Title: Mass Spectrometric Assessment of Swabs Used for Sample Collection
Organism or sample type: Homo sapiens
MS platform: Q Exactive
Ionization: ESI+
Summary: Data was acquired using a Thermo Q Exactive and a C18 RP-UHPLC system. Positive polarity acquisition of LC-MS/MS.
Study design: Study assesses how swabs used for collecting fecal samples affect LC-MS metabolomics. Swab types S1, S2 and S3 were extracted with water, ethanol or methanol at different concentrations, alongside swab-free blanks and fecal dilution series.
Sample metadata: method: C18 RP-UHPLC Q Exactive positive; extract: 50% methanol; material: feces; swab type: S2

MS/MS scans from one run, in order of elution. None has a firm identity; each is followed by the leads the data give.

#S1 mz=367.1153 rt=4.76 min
strong (>30%): 152.995 180.990 367.116 [precursor]
medium (5-30%): 81.070 [C6H9+] 93.070 [C7H9+] 95.086 [C7H11+] 99.045 [C5H7O2+] 107.086 [C8H11+] 109.101 [C8H13+] 121.101 [C9H13+] 125.097 [C8H13O+] 132.012 133.102 [C10H13+] 143.107 [C8H15O2+] 162.979 229.075 237.052 [C13H10NaO3+] 275.201
weak (<5%): 67.055 71.050 71.086 [C5H11+] 79.055 85.065 97.065 105.070 109.065 111.081 [C7H11O+] 119.086 [C9H11+] 123.081 147.116 149.096 [C10H13O+] 151.112 199.000 247.086 331.227 349.200
Interpretation: Tentative composition C19H20NaO6+. Another ion of the same compound would help confirm this. Estimated probability 0.63.

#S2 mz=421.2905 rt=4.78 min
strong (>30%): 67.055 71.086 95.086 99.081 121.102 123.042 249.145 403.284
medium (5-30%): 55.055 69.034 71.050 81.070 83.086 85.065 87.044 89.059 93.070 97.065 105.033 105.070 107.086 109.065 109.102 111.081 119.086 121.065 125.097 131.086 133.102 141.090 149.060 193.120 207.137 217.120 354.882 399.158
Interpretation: Fragments with one fitting formula: 133.102 C10H13+, 131.086 C10H11+, 125.097 C8H13O+, 121.102 C9H13+, 121.065 C8H9O+, 119.086 C9H11+, 111.081 C7H11O+, 109.102 C8H13+, 109.065 C7H9O+, 107.086 C8H11+, 105.070 C8H9+, 99.081 C6H11O+, 97.065 C6H9O+, 95.086 C7H11+, 93.070 C7H9+, 89.059 C4H9O2+, 87.044 C4H7O2+, 85.065 C5H9O+, 83.086 C6H11+, 81.070 C6H9+, 71.086 C5H11+, 71.050 C4H7O+, 69.034 C4H5O+, 67.055 C5H7+, 55.055 C4H7+. No formula scored well. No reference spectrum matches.

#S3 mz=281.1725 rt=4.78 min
strong (>30%): 281.173 [precursor]
medium (5-30%): 57.070 [C4H9+] 67.055 [C5H7+] 71.086 [C5H11+] 81.070 [C6H9+] 85.065 [C5H9O+] 93.070 [C7H9+] 95.086 [C7H11+] 99.081 [C6H11O+] 107.086 [C8H11+] 109.101 [C8H13+] 137.096 [C9H13O+] 165.090 210.185 211.076 263.163 263.202 264.196
weak (<5%): 69.070 [C5H9+] 71.049 [C4H7O+] 79.054 [C6H7+] 82.073 83.086 [C6H11+] 95.049 [C6H7O+] 97.065 [C6H9O+] 109.065 [C7H9O+] 121.101 [C9H13+] 122.097 123.080 [C8H11O+] 133.101 [C10H13+] 135.117 [C10H15+] 136.112 151.112 [C10H15O+] 193.159 [C13H21O+ (loss of CH5NaO3)] 211.189 245.153
Interpretation: Tentative composition C14H26NaO4+. This scan alone may not settle the call. Estimated probability 0.87.
Candidates for C14H26O4 [M+Na]+, with the chance of each: Tetradecanedioic acid, O=C(O)CCCCCCCCCCCCC(=O)O: 14%; not listed: 86%

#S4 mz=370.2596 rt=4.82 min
strong (>30%): 81.070 [C6H9+] 95.086 [C7H11+] 109.101 [C8H13+] 370.259 [precursor]
medium (5-30%): 55.055 [C4H7+] 57.070 [C4H9+] 67.055 [C5H7+] 71.086 [C5H11+] 83.086 [C6H11+] 85.101 [C6H13+] 89.060 93.070 [C7H9+] 95.050 [C6H7O+] 97.101 [C7H13+] 99.081 [C6H11O+] 105.034 [C7H5O+] 105.070 [C8H9+] 107.086 [C8H11+] 111.080 [C7H11O+] 119.086 [C9H11+] 121.101 [C9H13+] 123.081 [C8H11O+] 125.096 [C8H13O+] 131.085 [C10H11+] 133.086 133.101 [C10H13+] 135.080 [C9H11O+] 137.096 [C9H13O+] 145.102 [C11H13+] 153.128 [C10H17O+] 154.123 [C9H16NO+] 165.127 [C11H17O+] 195.099 248.124 334.238 [C20H32NO3+ (loss of 2 H2O)] 352.248 [C20H34NO4+ (loss of H2O)]
Interpretation: Tentative composition C20H36NO5+. Estimated probability 0.57.

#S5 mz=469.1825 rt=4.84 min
strong (>30%): 55.055 [C4H7+] 83.086 [C6H11+] 97.101 [C7H13+] 107.086 [C8H11+] 125.096 [C8H13O+] 133.101 [C10H13+] 189.112 [C9H17O4+]
medium (5-30%): 67.055 [C5H7+] 69.034 [C4H5O+] 69.070 [C5H9+] 79.055 [C6H7+] 81.070 [C6H9+] 83.049 [C5H7O+] 85.065 [C5H9O+] 91.054 [C7H7+] 93.070 [C7H9+] 95.086 [C7H11+] 97.065 [C6H9O+] 99.008 [C4H3O3+] 105.070 [C8H9+] 109.029 [C6H5O2+] 109.101 [C8H13+] 111.081 [C7H11O+] 119.086 [C9H11+] 121.065 [C8H9O+] 133.065 [C9H9O+] 135.081 [C9H11O+] 143.107 [C8H15O2+] 151.112 [C10H15O+] 153.091 [C9H13O2+] 161.096 [C11H13O+] 171.102 [C9H15O3+] 179.107 [C11H15O2+] 189.092 [C12H13O2+] 225.113 [C12H17O4+] 227.128 [C12H19O4+]
Interpretation: Tentative composition C24H30NaO8+. This scan alone may not settle the call. Estimated probability 0.82.

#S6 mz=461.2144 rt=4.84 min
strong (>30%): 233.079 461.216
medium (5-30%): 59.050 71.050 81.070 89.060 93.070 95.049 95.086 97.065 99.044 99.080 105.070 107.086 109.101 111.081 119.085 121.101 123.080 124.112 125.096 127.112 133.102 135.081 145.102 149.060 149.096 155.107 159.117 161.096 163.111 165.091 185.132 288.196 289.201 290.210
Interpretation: Fragments with one fitting formula: 159.117 C12H15+, 155.107 C9H15O2+, 149.096 C10H13O+, 145.102 C11H13+, 135.081 C9H11O+, 133.102 C10H13+, 127.112 C8H15O+, 125.096 C8H13O+, 124.112 C8H14N+, 121.101 C9H13+, 119.085 C9H11+, 111.081 C7H11O+, 109.101 C8H13+, 107.086 C8H11+, 105.070 C8H9+, 99.080 C6H11O+, 99.044 C5H7O2+, 97.065 C6H9O+, 95.086 C7H11+, 93.070 C7H9+, 89.060 C4H9O2+, 81.070 C6H9+, 71.050 C4H7O+, 59.050 C3H7O+. No formula scored well. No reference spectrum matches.

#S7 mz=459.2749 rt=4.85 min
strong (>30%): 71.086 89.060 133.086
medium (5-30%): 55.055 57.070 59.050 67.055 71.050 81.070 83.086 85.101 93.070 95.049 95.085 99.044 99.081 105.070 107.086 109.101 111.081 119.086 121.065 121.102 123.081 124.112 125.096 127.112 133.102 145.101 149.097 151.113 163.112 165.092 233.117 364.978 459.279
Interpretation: Ranked ion formulas (unconfirmed): C27H39O6+ 0.51. Under C27H39O6+: assigned ions: 233.117 C14H17O3+, 165.092 C10H13O2+, 163.112 C11H15O+, 151.113 C10H15O+, 149.097 C10H13O+, 145.101 C11H13+, 133.102 C10H13+, 127.112 C8H15O+, 125.096 C8H13O+, 123.081 C8H11O+, 121.102 C9H13+, 121.065 C8H9O+, 119.086 C9H11+, 111.081 C7H11O+, 109.101 C8H13+, 107.086 C8H11+, 105.070 C8H9+, 99.081 C6H11O+, 99.044 C5H7O2+, 95.085 C7H11+, 95.049 C6H7O+, 93.070 C7H9+, 85.101 C6H13+, 83.086 C6H11+, 81.070 C6H9+, 71.086 C5H11+, 71.050 C4H7O+, 67.055 C5H7+, 59.050 C3H7O+, 57.070 C4H9+, 55.055 C4H7+. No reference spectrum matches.

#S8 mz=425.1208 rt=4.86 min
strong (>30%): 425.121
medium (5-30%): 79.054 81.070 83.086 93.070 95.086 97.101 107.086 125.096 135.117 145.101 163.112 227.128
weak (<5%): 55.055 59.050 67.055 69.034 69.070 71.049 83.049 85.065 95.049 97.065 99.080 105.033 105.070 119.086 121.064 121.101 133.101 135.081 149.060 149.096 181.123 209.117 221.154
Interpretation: Ranked ion formulas (unconfirmed): C16H26O11P+ 0.68; C21H22NaO8+ 0.22. Under C16H26O11P+: fragments: 227.128 C12H19O4+, 221.154 C14H21O2+, 209.117 C12H17O3+, 181.123 C11H17O2+, 163.112 C11H15O+, 149.096 C10H13O+, 149.060 C9H9O2+, 145.101 C11H13+, 135.117 C10H15+, 135.081 C9H11O+, 133.101 C10H13+, 125.096 C8H13O+, 121.101 C9H13+, 121.064 C8H9O+, 119.086 C9H11+, 107.086 C8H11+, 105.070 C8H9+, 105.033 C7H5O+, 99.080 C6H11O+, 97.101 C7H13+, 97.065 C6H9O+, 95.086 C7H11+, 95.049 C6H7O+, 93.070 C7H9+, 85.065 C5H9O+, 83.086 C6H11+, 83.049 C5H7O+, 81.070 C6H9+, 79.054 C6H7+, 71.049 C4H7O+, 69.070 C5H9+, 69.034 C4H5O+, 67.055 C5H7+, 59.050 C3H7O+, 55.055 C4H7+. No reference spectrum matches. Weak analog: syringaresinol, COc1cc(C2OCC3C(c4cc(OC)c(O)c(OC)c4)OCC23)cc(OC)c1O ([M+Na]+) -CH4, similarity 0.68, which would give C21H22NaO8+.

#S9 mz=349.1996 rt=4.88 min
strong (>30%): 349.200 [precursor]
medium (5-30%): 59.050 [C3H7O+] 81.070 [C6H9+] 93.070 [C7H9+] 95.049 [C6H7O+] 95.086 [C7H11+] 105.034 [C7H5O+] 105.070 [C8H9+] 107.050 [C7H7O+] 107.086 [C8H11+] 119.086 [C9H11+] 331.190 [C18H28NaO4+ (loss of H2O)]
weak (<5%): 55.055 [C4H7+] 57.034 [C3H5O+] 57.070 [C4H9+] 67.055 [C5H7+] 69.034 [C4H5O+] 69.070 [C5H9+] 71.086 [C5H11+] 79.055 [C6H7+] 91.054 [C7H7+] 99.044 [C5H7O2+] 99.081 [C6H11O+] 109.066 [C7H9O+] 117.070 [C9H9+] 121.101 [C9H13+] 123.080 [C8H11O+] 131.086 [C10H11+] 135.081 [C9H11O+] 145.102 [C11H13+] 147.117 [C11H15+] 149.097 [C10H13O+] 163.112 [C11H15O+] 165.091 [C10H13O2+] 175.113 275.201 [C18H27O2+ (loss of H3NaO3)]
Interpretation: Tentative composition C18H30NaO5+. Another ion of the same compound would help confirm this. Estimated probability 0.58.

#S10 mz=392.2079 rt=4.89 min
strong (>30%): 96.044 [C5H6NO+] 105.034 [C7H5O+] 125.096 [C8H13O+] 149.060 [C9H9O2+] 392.207 [precursor]
medium (5-30%): 69.034 [C4H5O+] 79.054 [C6H7+] 81.070 [C6H9+] 83.086 [C6H11+] 85.065 [C5H9O+] 93.070 [C7H9+] 95.049 [C6H7O+] 95.086 [C7H11+] 97.065 [C6H9O+] 97.101 [C7H13+] 99.044 [C5H7O2+] 105.070 [C8H9+] 107.086 [C8H11+] 109.065 [C7H9O+] 109.101 [C8H13+] 121.065 [C8H9O+] 123.081 [C8H11O+] 127.112 [C8H15O+] 133.101 [C10H13+] 135.081 [C9H11O+] 135.117 [C10H15+] 137.096 [C9H13O+] 145.101 [C11H13+] 149.024 [C8H5O3+] 149.096 [C10H13O+] 151.112 [C10H15O+] 155.107 [C9H15O2+] 159.080 [C11H11O+] 161.096 [C11H13O+] 270.171 [C14H24NO4+] 374.197 [C21H28NO5+ (loss of H2O)]
Interpretation: Tentative composition C21H30NO6+. Another ion of the same compound would help confirm this. Estimated probability 0.64.

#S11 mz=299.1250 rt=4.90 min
strong (>30%): 299.126 [precursor]
medium (5-30%): 55.055 [C4H7+] 59.050 [C3H7O+] 67.054 [C5H7+] 68.058 69.070 [C5H9+] 71.050 [C4H7O+] 71.086 [C5H11+] 79.054 [C6H7+] 81.070 [C6H9+] 83.086 [C6H11+] 85.065 [C5H9O+] 91.054 [C7H7+] 93.070 [C7H9+] 95.049 [C6H7O+] 95.086 [C7H11+] 97.011 97.101 [C7H13+] 99.080 [C6H11O+] 105.034 [C7H5O+] 105.070 [C8H9+] 107.086 [C8H11+] 109.101 [C8H13+] 133.101 [C10H13+] 135.117 [C10H15+] 173.072 194.894 281.191
weak (<5%): 56.966 59.034 96.089 139.112 [C9H15O+]
Interpretation: Tentative composition C16H20NaO4+. Estimated probability 0.57.

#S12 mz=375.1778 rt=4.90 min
strong (>30%): 375.178 [precursor]
medium (5-30%): 95.086 [C7H11+] 99.044 [C5H7O2+] 105.034 [C7H5O+] 109.065 [C7H9O+] 123.081 [C8H11O+] 125.097 [C8H13O+] 149.097 [C10H13O+]
weak (<5%): 55.055 [C4H7+] 67.055 [C5H7+] 71.049 [C4H7O+] 71.086 [C5H11+] 79.055 [C6H7+] 81.070 [C6H9+] 83.049 [C5H7O+] 83.086 [C6H11+] 93.070 [C7H9+] 99.081 [C6H11O+] 105.070 [C8H9+] 107.086 [C8H11+] 109.101 [C8H13+] 119.086 [C9H11+] 121.102 [C9H13+] 122.061 123.044 [C7H7O2+] 133.101 [C10H13+] 135.080 [C9H11O+] 135.117 [C10H15+] 149.060 [C9H9O2+] 159.117 [C12H15+] 163.112 [C11H15O+] 205.122 [C13H17O2+] 207.140 259.012 272.790 357.205
Interpretation: Likely formula C19H28O6 ([M+Na]+, ion C19H28NaO6+). Estimated probability 0.75.

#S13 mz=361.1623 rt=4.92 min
strong (>30%): 149.060 [C9H9O2+] 361.163 [precursor]
medium (5-30%): 93.070 [C7H9+] 95.086 [C7H11+] 99.044 [C5H7O2+] 105.034 [C7H5O+] 105.070 [C8H9+] 107.085 [C8H11+] 123.081 [C8H11O+] 125.096 [C8H13O+] 147.117 [C11H15+] 151.075 [C9H11O2+] 195.101 [C11H15O3+]
weak (<5%): 55.055 [C4H7+] 67.055 [C5H7+] 69.070 [C5H9+] 71.086 [C5H11+] 83.049 95.049 [C6H7O+] 109.065 [C7H9O+] 109.102 [C8H13+] 111.081 [C7H11O+] 119.085 [C9H11+] 121.065 [C8H9O+] 121.101 [C9H13+] 123.118 [C9H15+] 133.065 [C9H9O+] 145.102 [C11H13+] 149.097 [C10H13O+] 159.117 [C12H15+] 161.097 [C11H13O+] 163.112 [C11H15O+] 193.087 [C11H13O3+] 199.148 [C15H19+] 209.117 [C12H17O3+] 274.180
Interpretation: Likely formula C18H26O6 ([M+Na]+, ion C18H26NaO6+). This scan alone may not settle the call. Estimated probability 0.75.

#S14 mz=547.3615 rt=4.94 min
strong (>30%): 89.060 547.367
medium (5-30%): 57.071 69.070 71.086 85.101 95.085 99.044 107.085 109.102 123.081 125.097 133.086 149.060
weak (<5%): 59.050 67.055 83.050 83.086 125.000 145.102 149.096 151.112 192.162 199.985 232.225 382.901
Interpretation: Ranked ion formulas (unconfirmed): C32H51O7+ 0.71. Under C32H51O7+: peaks explained: 151.112 C10H15O+, 149.096 C10H13O+, 149.060 C9H9O2+, 145.102 C11H13+, 125.097 C8H13O+, 123.081 C8H11O+, 109.102 C8H13+, 107.085 C8H11+, 99.044 C5H7O2+, 95.085 C7H11+, 85.101 C6H13+, 83.086 C6H11+, 83.050 C5H7O+, 71.086 C5H11+, 69.070 C5H9+, 67.055 C5H7+, 59.050 C3H7O+, 57.071 C4H9+. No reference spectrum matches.

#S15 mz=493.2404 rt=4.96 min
strong (>30%): 249.110 [C12H18NaO4+] 305.136 [C15H22NaO5+] 493.239 [precursor]
medium (5-30%): 81.070 [C6H9+] 97.101 [C7H13+] 107.085 [C8H11+] 125.097 [C8H13O+] 163.111 [C11H15O+] 189.111 [C9H17O4+] 211.094 [C9H16NaO4+] 250.113 267.119
weak (<5%): 59.050 67.054 69.070 [C5H9+] 71.049 79.054 83.049 83.086 89.060 93.070 [C7H9+] 95.085 99.044 [C5H7O2+] 105.070 [C8H9+] 109.065 111.080 121.101 123.042 123.080 133.101 135.116 143.106 145.101 149.060 218.084 227.127 [C12H19O4+]
Interpretation: Likely formula C24H38O9 ([M+Na]+, ion C24H38NaO9+). Estimated probability 0.84.

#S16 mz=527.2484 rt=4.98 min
strong (>30%): 95.049 [C6H7O+] 105.070 [C8H9+] 129.070 [C10H9+] 143.086 [C11H11+] 169.101 [C13H13+] 227.144 [C16H19O+]
medium (5-30%): 59.050 [C3H7O+] 67.055 [C5H7+] 71.049 [C4H7O+] 79.054 [C6H7+] 81.070 [C6H9+] 91.054 [C7H7+] 93.070 [C7H9+] 97.101 [C7H13+] 107.086 [C8H11+] 109.065 [C7H9O+] 111.080 [C7H11O+] 117.070 [C9H9+] 119.085 [C9H11+] 121.065 [C8H9O+] 123.080 [C8H11O+] 128.062 [C10H8+•] 131.086 [C10H11+] 135.080 [C9H11O+] 141.070 [C11H9+] 144.093 145.101 [C11H13+] 147.080 [C10H11O+] 154.078 155.085 [C12H11+] 157.101 [C12H13+] 167.086 [C13H11+] 181.101 [C14H13+] 183.117 [C14H15+] 185.132 [C14H17+] 209.133 [C16H17+]
Interpretation: Likely formula C26H38O11 ([M+H]+, ion C26H39O11+). Estimated probability 0.89.
